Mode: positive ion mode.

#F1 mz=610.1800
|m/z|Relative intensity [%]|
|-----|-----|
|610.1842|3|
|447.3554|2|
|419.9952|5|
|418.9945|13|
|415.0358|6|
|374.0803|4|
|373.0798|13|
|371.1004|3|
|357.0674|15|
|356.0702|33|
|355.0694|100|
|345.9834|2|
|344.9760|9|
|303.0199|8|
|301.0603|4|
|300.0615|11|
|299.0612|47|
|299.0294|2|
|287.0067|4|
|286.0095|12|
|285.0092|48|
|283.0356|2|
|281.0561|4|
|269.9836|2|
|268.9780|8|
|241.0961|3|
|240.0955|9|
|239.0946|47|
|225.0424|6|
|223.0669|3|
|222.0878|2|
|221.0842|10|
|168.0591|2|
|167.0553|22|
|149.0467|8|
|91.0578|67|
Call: Likely siloxane background ion. RT 80 s.

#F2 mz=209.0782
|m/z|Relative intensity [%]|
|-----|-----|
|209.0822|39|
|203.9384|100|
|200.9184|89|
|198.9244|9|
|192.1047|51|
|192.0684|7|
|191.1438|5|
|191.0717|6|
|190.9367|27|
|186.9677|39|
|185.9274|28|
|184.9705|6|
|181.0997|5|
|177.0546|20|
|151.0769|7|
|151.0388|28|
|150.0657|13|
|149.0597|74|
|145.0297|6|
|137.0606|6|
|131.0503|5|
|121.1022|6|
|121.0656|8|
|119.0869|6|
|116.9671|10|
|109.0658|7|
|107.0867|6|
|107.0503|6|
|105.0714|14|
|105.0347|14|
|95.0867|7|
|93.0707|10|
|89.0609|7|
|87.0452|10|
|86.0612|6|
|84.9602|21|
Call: Ion formula probably C9H14NaO4+. This spectrum alone may not be enough to confirm it. RT 81 s.

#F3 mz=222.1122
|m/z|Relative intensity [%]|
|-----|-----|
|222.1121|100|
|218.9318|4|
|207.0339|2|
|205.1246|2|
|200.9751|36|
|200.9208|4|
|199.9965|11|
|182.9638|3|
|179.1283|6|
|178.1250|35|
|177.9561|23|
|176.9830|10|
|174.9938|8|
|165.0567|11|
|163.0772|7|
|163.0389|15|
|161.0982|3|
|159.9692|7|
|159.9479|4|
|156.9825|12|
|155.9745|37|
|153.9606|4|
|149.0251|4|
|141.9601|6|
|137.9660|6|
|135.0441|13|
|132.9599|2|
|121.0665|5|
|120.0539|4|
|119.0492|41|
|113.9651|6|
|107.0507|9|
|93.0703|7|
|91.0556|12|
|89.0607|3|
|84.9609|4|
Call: Ion formula C12H16NO3+; adduct and structure open. RT 82 s.

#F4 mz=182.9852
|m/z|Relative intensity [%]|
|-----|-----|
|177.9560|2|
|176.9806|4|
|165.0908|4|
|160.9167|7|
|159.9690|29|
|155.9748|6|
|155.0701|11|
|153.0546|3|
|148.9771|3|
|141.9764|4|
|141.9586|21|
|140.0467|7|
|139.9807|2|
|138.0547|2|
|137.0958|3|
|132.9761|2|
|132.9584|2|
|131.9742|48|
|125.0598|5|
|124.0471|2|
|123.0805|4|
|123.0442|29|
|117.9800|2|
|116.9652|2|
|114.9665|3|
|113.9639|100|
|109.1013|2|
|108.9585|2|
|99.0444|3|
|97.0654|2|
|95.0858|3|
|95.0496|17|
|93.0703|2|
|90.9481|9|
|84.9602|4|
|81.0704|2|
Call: Likely iron adduct ion: FeC5H7N2O2+. RT 83 s.

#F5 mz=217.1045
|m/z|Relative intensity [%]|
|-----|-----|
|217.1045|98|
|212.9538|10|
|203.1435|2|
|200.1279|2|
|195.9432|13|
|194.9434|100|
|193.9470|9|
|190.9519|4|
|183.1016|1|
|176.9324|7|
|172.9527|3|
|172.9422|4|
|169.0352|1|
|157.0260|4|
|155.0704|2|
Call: Likely inorganic or metal-containing ion. RT 78 s.

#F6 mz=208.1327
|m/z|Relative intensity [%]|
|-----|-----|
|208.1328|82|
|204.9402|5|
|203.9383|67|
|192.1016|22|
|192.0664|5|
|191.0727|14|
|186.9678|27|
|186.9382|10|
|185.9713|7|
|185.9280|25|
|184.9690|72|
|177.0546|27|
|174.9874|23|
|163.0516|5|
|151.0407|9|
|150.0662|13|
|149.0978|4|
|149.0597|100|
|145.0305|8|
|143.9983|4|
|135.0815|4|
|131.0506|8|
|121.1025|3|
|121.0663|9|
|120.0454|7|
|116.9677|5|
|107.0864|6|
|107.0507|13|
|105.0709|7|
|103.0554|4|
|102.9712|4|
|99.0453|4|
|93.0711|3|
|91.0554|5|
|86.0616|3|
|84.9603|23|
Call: Ion formula probably C12H18NO2+. Some main peaks are unassigned, so the spectrum may be mixed. RT 85 s.

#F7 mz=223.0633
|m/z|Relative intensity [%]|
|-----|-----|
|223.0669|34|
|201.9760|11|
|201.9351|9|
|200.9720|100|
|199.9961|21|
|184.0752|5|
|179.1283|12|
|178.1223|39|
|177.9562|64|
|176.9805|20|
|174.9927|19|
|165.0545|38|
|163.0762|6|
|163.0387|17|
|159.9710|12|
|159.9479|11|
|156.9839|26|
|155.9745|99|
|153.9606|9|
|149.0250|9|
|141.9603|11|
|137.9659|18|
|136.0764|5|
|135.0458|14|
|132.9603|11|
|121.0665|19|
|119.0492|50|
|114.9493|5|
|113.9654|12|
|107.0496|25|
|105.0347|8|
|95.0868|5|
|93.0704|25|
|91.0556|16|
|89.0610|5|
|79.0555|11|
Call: Fragments with one fitting formula: 136.0764 C8H10NO+, 107.0496 C7H7O+, 93.0704 C7H9+. No confident formula. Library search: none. RT 76 s.

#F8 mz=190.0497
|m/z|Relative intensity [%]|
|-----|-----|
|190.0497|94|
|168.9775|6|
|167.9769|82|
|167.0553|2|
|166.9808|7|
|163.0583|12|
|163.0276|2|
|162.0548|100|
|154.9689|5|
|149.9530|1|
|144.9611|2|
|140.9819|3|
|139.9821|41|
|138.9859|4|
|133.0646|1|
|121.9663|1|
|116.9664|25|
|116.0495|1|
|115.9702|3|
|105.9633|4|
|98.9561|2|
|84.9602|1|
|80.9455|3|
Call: Likely Kynurenic acid, O=C(O)c1cc(=O)c2ccccc2[nH]1 (C10H7NO3, [M+H]+). RT 77 s.

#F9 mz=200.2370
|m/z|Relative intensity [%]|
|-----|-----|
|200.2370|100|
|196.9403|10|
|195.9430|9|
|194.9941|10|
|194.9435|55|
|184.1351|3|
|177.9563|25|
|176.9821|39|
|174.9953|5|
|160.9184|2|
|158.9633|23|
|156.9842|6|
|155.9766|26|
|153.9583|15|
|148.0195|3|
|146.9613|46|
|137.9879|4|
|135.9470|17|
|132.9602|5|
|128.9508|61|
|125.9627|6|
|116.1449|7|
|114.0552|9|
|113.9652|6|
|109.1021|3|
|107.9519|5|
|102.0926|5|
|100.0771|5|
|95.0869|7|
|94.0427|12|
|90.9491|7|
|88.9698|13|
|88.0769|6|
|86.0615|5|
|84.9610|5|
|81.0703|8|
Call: Likely inorganic or metal-containing ion. RT 67 s.

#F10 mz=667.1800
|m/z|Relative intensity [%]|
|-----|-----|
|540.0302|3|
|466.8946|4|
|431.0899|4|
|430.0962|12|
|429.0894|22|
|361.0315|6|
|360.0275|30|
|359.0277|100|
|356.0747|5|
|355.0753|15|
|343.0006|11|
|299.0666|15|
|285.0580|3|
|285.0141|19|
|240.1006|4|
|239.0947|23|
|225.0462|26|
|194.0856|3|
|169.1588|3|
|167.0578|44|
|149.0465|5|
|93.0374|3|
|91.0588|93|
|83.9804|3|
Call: Likely siloxane background ion. RT 75 s.

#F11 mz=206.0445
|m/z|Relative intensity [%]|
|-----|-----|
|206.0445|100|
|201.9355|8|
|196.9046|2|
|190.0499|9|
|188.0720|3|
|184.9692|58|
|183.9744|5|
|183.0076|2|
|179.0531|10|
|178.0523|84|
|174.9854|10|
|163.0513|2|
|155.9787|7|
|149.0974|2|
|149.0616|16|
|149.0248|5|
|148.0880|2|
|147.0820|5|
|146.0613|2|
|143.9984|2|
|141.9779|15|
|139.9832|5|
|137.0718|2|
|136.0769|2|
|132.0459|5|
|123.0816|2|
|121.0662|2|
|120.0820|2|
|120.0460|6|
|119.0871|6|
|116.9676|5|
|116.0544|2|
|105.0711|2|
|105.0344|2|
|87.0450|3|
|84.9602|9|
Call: Ion formula C10H8NO4+; adduct and structure open. RT 78 s.

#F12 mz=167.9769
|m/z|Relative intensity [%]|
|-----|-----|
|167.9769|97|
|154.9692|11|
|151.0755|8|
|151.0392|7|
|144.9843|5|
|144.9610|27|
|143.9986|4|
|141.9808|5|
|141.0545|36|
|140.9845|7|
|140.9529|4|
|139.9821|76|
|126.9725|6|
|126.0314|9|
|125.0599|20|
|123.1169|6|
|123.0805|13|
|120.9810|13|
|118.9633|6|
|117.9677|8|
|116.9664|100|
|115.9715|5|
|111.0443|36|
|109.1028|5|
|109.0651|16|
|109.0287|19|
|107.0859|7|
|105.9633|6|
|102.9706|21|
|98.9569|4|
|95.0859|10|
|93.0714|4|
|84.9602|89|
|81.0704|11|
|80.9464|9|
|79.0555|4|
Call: Likely inorganic or metal-containing ion. RT 85 s.

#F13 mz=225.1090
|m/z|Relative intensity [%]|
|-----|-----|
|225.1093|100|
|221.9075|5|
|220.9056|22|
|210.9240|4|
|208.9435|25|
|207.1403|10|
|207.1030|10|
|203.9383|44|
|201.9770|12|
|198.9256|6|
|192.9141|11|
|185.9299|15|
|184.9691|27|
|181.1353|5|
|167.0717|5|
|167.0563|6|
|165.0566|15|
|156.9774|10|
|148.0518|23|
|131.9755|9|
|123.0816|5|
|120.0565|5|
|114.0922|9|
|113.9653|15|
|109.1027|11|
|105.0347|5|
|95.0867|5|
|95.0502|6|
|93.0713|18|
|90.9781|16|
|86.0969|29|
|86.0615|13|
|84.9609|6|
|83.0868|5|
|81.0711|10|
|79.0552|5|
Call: No confident formula. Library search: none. RT 68 s.

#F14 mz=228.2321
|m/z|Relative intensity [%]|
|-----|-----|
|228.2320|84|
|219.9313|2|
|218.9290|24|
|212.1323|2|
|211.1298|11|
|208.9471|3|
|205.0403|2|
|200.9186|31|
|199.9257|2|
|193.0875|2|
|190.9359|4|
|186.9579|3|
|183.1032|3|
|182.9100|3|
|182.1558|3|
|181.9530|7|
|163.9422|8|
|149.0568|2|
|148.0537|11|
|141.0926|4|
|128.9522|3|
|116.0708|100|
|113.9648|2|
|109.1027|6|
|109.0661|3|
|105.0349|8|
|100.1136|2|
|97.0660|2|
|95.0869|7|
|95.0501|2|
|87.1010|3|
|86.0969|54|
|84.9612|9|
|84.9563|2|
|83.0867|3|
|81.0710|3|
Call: Ion formula probably C14H30NO+. Some main peaks are unassigned, so the spectrum may be mixed. RT 79 s.

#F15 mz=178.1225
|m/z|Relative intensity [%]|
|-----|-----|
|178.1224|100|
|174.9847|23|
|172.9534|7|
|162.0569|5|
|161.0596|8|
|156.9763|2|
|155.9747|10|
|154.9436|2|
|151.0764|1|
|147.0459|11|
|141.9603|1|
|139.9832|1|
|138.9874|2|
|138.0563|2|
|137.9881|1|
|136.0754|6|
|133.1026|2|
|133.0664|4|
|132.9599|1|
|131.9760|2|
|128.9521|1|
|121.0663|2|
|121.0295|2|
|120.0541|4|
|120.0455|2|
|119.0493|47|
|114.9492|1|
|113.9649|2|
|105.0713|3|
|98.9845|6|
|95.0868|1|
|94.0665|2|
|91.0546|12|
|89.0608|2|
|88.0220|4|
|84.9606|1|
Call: Ion formula probably C11H16NO+. RT 71 s.

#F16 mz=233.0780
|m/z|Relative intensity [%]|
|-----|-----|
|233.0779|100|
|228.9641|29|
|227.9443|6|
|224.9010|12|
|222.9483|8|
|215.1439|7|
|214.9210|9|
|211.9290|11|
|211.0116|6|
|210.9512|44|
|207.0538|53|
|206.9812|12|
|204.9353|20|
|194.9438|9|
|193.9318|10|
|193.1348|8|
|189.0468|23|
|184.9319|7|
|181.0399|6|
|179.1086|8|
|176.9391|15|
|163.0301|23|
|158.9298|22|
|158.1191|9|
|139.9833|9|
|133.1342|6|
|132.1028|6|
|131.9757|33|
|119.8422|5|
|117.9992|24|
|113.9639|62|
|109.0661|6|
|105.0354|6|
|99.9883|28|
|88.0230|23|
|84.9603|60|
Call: No confident formula. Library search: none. RT 75 s.

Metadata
Species named by the depositors: Homo sapiens
Mass spectrometer: Q Exactive
Preparation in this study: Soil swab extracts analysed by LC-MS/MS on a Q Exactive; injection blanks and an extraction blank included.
Material: soil beneath corpse left hip
Health: pre rupture
Time: 4 days since placement
Treatment: corpse decomposition
Setting: pine forest
Project: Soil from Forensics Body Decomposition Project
Tags: Corpse, Swab, Decomposition
Repository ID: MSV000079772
